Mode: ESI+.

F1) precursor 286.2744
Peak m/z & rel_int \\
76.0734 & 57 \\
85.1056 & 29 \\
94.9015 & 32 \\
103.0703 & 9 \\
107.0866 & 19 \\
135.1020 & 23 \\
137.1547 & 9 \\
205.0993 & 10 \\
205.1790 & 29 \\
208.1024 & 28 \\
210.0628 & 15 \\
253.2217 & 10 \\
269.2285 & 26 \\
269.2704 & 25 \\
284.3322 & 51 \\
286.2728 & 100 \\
Ion formula probably C17H36NO2+. A better scan would help confirm this. RT = 6.5 min

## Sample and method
Sample origin: Homo sapiens
MS platform: maXis
Method: C18 positive ESI, maXis Q-TOF
Clinical group: healthy
Material: skin swab, Face
Treatment: personal products before study
Time: week 0
Dataset: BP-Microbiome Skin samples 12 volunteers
